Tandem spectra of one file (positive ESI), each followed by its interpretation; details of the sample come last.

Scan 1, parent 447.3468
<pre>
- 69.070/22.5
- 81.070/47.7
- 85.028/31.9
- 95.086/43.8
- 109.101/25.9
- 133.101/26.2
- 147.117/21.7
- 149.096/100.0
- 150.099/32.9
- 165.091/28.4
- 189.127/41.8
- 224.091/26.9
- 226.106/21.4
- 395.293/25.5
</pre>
Ion formula probably C28H47O4+. Eluted at 5.1 min.
Peak formulas, by exact mass: 395.293 = C27H39O2+; 189.127 = C13H17O+; 165.091 = C10H13O2+; 149.096 = C10H13O+; 147.117 = C11H15+; 133.101 = C10H13+; 109.101 = C8H13+; 95.086 = C7H11+; 85.028 = C4H5O2+; 81.070 = C6H9+; 69.070 = C5H9+

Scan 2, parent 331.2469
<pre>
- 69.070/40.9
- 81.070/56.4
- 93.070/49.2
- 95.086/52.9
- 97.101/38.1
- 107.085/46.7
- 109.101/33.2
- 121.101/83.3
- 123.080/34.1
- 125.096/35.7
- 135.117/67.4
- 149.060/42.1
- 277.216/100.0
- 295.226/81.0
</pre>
Ion formula probably C18H35O5+. Eluted at 4.0 min.
Peak formulas, by exact mass: 295.226 = C18H31O3+; 277.216 = C18H29O2+; 149.060 = C9H9O2+; 135.117 = C10H15+; 125.096 = C8H13O+; 123.080 = C8H11O+; 121.101 = C9H13+; 109.101 = C8H13+; 107.085 = C8H11+; 97.101 = C7H13+; 95.086 = C7H11+; 93.070 = C7H9+; 81.070 = C6H9+; 69.070 = C5H9+

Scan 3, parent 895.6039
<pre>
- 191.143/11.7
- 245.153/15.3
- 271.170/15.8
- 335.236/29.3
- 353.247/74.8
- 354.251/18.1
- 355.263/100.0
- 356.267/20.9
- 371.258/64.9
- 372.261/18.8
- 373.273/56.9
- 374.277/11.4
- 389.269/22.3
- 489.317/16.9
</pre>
Ion formula probably C52H83N2O10+. This spectrum alone may not be enough to confirm it. Eluted at 4.0 min.
Peak formulas, by exact mass: 389.269 = C24H37O4+; 373.273 = C24H37O3+; 371.258 = C24H35O3+; 355.263 = C24H35O2+; 353.247 = C24H33O2+; 335.236 = C24H31O+; 271.170 = C18H23O2+; 245.153 = C16H21O2+; 191.143 = C13H19O+

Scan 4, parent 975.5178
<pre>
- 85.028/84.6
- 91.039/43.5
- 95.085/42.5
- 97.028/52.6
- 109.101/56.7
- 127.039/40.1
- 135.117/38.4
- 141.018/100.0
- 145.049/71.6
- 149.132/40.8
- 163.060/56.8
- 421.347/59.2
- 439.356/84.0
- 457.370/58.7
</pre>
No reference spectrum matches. Formula: undetermined. Low-mass fragments fit 149.132 C11H17+, 135.117 C10H15+, 109.101 C8H13+, 95.085 C7H11+, 91.039 C3H7O3+, 85.028 C4H5O2+. Eluted at 2.9 min.

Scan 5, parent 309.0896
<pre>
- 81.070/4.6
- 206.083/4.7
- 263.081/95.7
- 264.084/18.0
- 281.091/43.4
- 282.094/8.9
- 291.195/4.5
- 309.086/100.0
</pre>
Ion formula probably C17H13N2O4+. Eluted at 3.2 min.
Peak formulas, by exact mass: 309.086 = C17H13N2O4+ (precursor); 281.091 = C16H13N2O3+; 263.081 = C16H11N2O2+

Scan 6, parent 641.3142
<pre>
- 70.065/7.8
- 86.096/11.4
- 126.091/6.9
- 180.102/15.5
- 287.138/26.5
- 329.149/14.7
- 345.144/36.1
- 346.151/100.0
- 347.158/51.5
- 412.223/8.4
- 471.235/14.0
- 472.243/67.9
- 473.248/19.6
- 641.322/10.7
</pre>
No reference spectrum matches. Formula: undetermined. Low-mass fragments fit 86.096 C5H12N+, 70.065 C4H8N+. Eluted at 3.2 min.

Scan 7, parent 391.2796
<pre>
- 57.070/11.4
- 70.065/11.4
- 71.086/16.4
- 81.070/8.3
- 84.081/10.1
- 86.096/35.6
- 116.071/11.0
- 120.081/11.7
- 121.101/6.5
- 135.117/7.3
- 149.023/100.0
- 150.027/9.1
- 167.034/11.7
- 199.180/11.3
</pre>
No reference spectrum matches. Formula: undetermined. Low-mass fragments fit 135.117 C10H15+, 121.101 C9H13+, 120.081 C8H10N+, 116.071 C5H10NO2+, 86.096 C5H12N+, 84.081 C5H10N+, 81.070 C6H9+, 71.086 C5H11+, 70.065 C4H8N+, 57.070 C4H9+. Often a marker: 86.096 (leucine or isoleucine immonium); isomers are possible. Eluted at 2.8 min.

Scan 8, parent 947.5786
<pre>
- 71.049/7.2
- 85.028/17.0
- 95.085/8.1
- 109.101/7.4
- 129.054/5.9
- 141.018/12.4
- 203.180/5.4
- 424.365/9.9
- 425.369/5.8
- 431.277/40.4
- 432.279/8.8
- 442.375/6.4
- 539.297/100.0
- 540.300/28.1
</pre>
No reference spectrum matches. Formula: undetermined. Low-mass fragments fit 109.101 C8H13+, 95.085 C7H11+, 85.028 C4H5O2+. Eluted at 4.3 min.

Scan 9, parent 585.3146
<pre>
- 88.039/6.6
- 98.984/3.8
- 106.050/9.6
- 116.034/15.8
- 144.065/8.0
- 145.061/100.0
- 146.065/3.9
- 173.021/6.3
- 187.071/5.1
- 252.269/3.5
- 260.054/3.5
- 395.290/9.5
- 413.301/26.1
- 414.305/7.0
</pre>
Ion C25H50N2O11P+, likely [M+H]+ of C25H49N2O11P; structure open. Likely class: Carboxylic acids and derivatives. Eluted at 5.0 min.
Peak formulas, by exact mass: 187.071 = C7H11N2O4+; 173.021 = C3H10O6P+; 145.061 = C5H9N2O3+; 144.065 = C6H10NO3+; 116.034 = C4H6NO3+; 106.050 = C3H8NO3+; 88.039 = C3H6NO2+
Ranked candidates for C25H49N2O11P [M+H]+: CC(C)CCCCCCCCCCCC(O)CC(=O)NCC(=O)NC(COP(=O)(O)OCC(O)CO)C(=O)O (in silico), p=0.15; something else, p=0.85

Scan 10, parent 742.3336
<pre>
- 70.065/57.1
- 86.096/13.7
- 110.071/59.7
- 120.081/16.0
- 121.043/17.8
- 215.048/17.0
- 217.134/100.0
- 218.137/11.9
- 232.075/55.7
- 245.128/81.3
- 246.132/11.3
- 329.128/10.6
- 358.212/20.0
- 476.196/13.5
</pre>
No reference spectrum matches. Formula: undetermined. Low-mass fragments fit 120.081 C8H10N+, 86.096 C5H12N+, 70.065 C4H8N+. Often a marker: 120.081 (phenylalanine immonium), 70.065 (proline immonium); isomers are possible. Eluted at 2.3 min.

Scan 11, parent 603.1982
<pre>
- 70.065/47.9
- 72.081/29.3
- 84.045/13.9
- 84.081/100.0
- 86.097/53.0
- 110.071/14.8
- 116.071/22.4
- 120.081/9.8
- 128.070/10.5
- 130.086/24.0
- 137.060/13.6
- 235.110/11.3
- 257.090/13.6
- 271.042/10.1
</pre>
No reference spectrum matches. Candidate ion formulas, none certain: C32H31N2O10+ (93% of fragment height). Low-mass fragments fit 120.081 C8H10N+, 116.071 C5H10NO2+, 86.097 C5H12N+, 84.081 C5H10N+, 84.045 C4H6NO+, 72.081 C4H10N+, 70.065 C4H8N+. Often a marker: 86.097 (leucine or isoleucine immonium), 84.081 (lysine or pipecolate immonium), 70.065 (proline immonium); isomers are possible. Eluted at 2.4 min.

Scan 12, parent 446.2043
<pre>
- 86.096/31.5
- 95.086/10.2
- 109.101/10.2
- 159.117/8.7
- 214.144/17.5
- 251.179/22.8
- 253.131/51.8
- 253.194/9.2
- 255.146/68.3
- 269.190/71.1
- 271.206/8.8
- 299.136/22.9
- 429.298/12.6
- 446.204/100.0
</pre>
Ion formula probably C24H29N3NaO4+. Eluted at 4.6 min.
Peak formulas, by exact mass: 446.204 = C24H29N3NaO4+ (precursor); 299.136 = C15H20N2NaO3+; 271.206 = C19H27O+; 269.190 = C19H25O+; 255.146 = C14H20N2NaO+; 253.194 = C19H25+; 253.131 = C14H18N2NaO+; 251.179 = C19H23+; 214.144 = C11H20NO3+; 159.117 = C12H15+; 109.101 = C8H13+; 95.086 = C7H11+; 86.096 = C5H12N+

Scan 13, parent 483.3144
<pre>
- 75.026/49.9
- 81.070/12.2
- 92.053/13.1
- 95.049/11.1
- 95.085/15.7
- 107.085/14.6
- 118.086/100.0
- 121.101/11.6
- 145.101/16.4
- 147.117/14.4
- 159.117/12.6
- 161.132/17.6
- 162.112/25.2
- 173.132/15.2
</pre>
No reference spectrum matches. Formula: undetermined. Low-mass fragments fit 173.132 C13H17+, 161.132 C12H17+, 159.117 C12H15+, 147.117 C11H15+, 145.101 C11H13+, 121.101 C9H13+, 118.086 C5H12NO2+, 107.085 C8H11+, 95.085 C7H11+, 81.070 C6H9+. Eluted at 4.2 min.

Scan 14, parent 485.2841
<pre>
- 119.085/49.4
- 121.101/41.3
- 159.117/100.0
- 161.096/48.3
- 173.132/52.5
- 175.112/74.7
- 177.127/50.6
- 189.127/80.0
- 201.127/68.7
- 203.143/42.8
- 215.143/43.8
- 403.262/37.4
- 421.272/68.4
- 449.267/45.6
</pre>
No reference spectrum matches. Candidate ion formulas, none certain: C24H41N2O8+ (96% of fragment height). The first would be C24H40N2O8 as [M+H]+. If C24H41N2O8+: main product ions: 449.267 C24H37N2O6+, 421.272 C23H37N2O5+, 215.143 C15H19O+, 203.143 C14H19O+, 201.127 C14H17O+, 189.127 C13H17O+, 177.127 C12H17O+, 175.112 C12H15O+, 173.132 C13H17+, 161.096 C11H13O+, 159.117 C12H15+, 121.101 C9H13+, 119.085 C9H11+. Eluted at 3.8 min.

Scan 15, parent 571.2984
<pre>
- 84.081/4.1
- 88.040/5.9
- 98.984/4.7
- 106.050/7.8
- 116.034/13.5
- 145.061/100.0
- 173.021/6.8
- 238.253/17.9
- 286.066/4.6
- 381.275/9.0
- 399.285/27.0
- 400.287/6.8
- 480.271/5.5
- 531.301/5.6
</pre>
Ion formula probably C24H48N2O11P+. Likely class: Carboxylic acids and derivatives. Eluted at 4.9 min.
Peak formulas, by exact mass: 480.271 = C22H43NO8P+; 238.253 = C16H32N+; 173.021 = C3H10O6P+; 145.061 = C5H9N2O3+; 116.034 = C4H6NO3+; 106.050 = C3H8NO3+; 98.984 = H4O4P+; 88.040 = C3H6NO2+; 84.081 = C5H10N+

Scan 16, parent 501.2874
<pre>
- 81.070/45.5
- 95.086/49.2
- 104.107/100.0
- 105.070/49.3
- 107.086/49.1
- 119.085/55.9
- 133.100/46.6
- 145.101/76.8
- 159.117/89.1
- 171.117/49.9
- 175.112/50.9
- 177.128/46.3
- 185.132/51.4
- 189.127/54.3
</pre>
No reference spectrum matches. Formula: undetermined. Low-mass fragments fit 171.117 C13H15+, 159.117 C12H15+, 145.101 C11H13+, 133.100 C10H13+, 119.085 C9H11+, 107.086 C8H11+, 105.070 C8H9+, 104.107 C5H14NO+, 95.086 C7H11+, 81.070 C6H9+. Often a marker: 104.107 (choline); isomers are possible. Eluted at 3.5 min.

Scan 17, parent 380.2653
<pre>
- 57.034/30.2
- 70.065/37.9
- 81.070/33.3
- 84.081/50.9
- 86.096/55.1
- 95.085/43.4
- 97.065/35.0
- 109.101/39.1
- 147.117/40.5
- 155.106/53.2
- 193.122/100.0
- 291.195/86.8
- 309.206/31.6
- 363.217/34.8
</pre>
Ion formula probably C18H38NO7+. A better scan would help confirm this. Eluted at 2.6 min.
Peak formulas, by exact mass: 309.206 = C18H29O4+; 291.195 = C18H27O3+; 193.122 = C12H17O2+; 155.106 = C9H15O2+; 147.117 = C11H15+; 109.101 = C8H13+; 97.065 = C6H9O+; 95.085 = C7H11+; 81.070 = C6H9+; 57.034 = C3H5O+

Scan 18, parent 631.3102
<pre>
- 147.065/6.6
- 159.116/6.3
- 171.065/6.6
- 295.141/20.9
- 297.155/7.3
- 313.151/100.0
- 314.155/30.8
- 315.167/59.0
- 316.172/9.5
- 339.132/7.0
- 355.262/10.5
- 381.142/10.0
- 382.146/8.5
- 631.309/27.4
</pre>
Ion formula probably C33H44N4NaO7+. Eluted at 3.9 min.
Peak formulas, by exact mass: 631.309 = C33H44N4NaO7+ (precursor); 159.116 = C12H15+

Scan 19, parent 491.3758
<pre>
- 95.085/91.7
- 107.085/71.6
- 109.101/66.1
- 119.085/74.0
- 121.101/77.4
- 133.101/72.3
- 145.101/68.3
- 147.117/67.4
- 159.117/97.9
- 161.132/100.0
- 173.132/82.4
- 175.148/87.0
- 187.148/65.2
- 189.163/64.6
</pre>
Ion C30H51O5+, likely [M+H]+ of C30H50O5; structure open. Likely class: Prenol lipids. Eluted at 4.4 min.
Peak formulas, by exact mass: 189.163 = C14H21+; 187.148 = C14H19+; 175.148 = C13H19+; 173.132 = C13H17+; 161.132 = C12H17+; 159.117 = C12H15+; 147.117 = C11H15+; 145.101 = C11H13+; 133.101 = C10H13+; 121.101 = C9H13+; 119.085 = C9H11+; 109.101 = C8H13+; 107.085 = C8H11+; 95.085 = C7H11+

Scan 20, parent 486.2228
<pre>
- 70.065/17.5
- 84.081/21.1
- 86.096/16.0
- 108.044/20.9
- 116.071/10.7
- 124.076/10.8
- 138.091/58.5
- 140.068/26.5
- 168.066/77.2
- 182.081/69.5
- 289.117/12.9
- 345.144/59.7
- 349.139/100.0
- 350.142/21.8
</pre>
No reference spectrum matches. Candidate ion formulas, none certain: C25H32N3O7+ (91% of fragment height). Low-mass fragments fit 116.071 C5H10NO2+, 86.096 C5H12N+, 84.081 C5H10N+, 70.065 C4H8N+. Often a marker: 86.096 (leucine or isoleucine immonium), 84.081 (lysine or pipecolate immonium), 70.065 (proline immonium); isomers are possible. Eluted at 3.0 min.

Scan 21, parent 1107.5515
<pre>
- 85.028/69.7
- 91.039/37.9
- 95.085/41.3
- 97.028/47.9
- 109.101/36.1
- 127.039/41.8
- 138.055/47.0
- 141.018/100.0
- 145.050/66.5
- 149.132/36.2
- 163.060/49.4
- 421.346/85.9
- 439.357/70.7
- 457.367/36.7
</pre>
Tentatively CC1(C)CC2C3=CCC4C5(C)CCC(OC6OC(C(=O)O)C(O)C(O)C6OC6OC(CO)C(O)C(O)C6OC6OC(CO)C(O)C(O)C6O)C(C)(CO)C5CCC4(C)C3(C)CCC2(C)C(OC2OCC(O)C(O)C2O)C1O or a related isomer (C53H86O24, [M+H]+). Likely class: Prenol lipids. Eluted at 2.9 min.
Peak formulas, by exact mass: 457.367 = C30H49O3+; 439.357 = C30H47O2+; 421.346 = C30H45O+; 163.060 = C6H11O5+; 149.132 = C11H17+; 145.050 = C6H9O4+; 141.018 = C6H5O4+; 127.039 = C6H7O3+; 109.101 = C8H13+; 97.028 = C5H5O2+; 95.085 = C7H11+; 91.039 = C3H7O3+; 85.028 = C4H5O2+
Ranked candidates for C53H86O24 [M+H]+: Soyasaponin A2, CC1(C)CC2C3=CCC4C5(C)CCC(OC6OC(C(=O)O)C(O)C(O)C6OC6OC(CO)C(O)C(O)C6O)C(C)(CO)C5CCC4(C)C3(C)CCC2(C)C(OC2OCC(O)C(OC3OC(CO)C(O)C(O)C3O)C2O)C1O, p=0.30; CC1(C)CC2C3=CCC4C5(C)CCC(OC6OC(C(=O)O)C(O)C(O)C6OC6OC(CO)C(O)C(O)C6O)C(C)(CO)C5CCC4(C)C3(C)CCC2(C)C(OC2OCC(O)C(O)C2OC2OC(CO)C(O)C(O)C2O)C1O, p=0.12; CC1(C)CC2C3=CCC4C5(C)CCC(OC6OC(C(=O)O)C(O)C(O)C6OC6OC(CO)C(O)C(O)C6OC6OC(CO)C(O)C(O)C6O)C(C)(CO)C5CCC4(C)C3(C)CCC2(C)C(OC2OCC(O)C(O)C2O)C1O, p=0.06; CC1(C)CC(O)C2(CO)C(O)CC3(C)C(=CCC4C5(C)CCC(OC6OC(C(=O)O)C(O)C(OC7OCC(O)C(O)C7OC7OC(CO)C(O)C(O)C7O)C6OC6OC(CO)C(O)C(O)C6O)C(C)(C)C5CCC43C)C2C1, p=0.06; something else, p=0.46

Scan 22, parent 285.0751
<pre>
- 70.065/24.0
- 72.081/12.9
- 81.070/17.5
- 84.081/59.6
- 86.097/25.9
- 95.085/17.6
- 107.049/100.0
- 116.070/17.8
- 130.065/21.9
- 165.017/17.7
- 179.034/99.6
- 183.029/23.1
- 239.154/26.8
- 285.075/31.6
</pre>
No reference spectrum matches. Formula: undetermined. Low-mass fragments fit 130.065 C9H8N+, 116.070 C5H10NO2+, 86.097 C5H12N+, 84.081 C5H10N+, 81.070 C6H9+, 72.081 C4H10N+, 70.065 C4H8N+. Often a marker: 130.065 (indole methylene), 86.097 (leucine or isoleucine immonium), 84.081 (lysine or pipecolate immonium); isomers are possible. Eluted at 2.5 min.

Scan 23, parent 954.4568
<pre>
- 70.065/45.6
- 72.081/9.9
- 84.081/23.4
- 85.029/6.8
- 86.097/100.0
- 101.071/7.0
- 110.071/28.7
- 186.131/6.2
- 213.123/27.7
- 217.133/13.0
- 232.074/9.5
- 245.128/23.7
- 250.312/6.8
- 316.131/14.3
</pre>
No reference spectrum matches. Formula: undetermined. Low-mass fragments fit 101.071 C4H9N2O+, 86.097 C5H12N+, 85.029 C4H5O2+, 84.081 C5H10N+, 72.081 C4H10N+, 70.065 C4H8N+. Often a marker: 86.097 (leucine or isoleucine immonium), 84.081 (lysine or pipecolate immonium), 70.065 (proline immonium); isomers are possible. Eluted at 3.0 min.

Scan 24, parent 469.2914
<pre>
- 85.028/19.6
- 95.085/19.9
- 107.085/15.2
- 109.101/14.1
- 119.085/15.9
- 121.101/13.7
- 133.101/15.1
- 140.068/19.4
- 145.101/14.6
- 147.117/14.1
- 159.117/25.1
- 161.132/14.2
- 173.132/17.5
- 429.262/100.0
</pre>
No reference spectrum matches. Candidate ion formulas, none certain: C22H46O8P+ (95% of fragment height); C29H41O5+ (95% of fragment height). Low-mass fragments fit 173.132 C13H17+, 161.132 C12H17+, 159.117 C12H15+, 147.117 C11H15+, 145.101 C11H13+, 133.101 C10H13+, 121.101 C9H13+, 119.085 C9H11+, 109.101 C8H13+, 107.085 C8H11+, 95.085 C7H11+, 85.028 C4H5O2+. Eluted at 4.1 min.

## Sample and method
Sample origin: Mus musculus
Instrument: Q Exactive
Method: C18 UHPLC, Q Exactive, positive mode
Material: feces
Strain: C57BL/6N
Title: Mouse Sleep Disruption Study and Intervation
Keywords: Sleep Disruption
Accession: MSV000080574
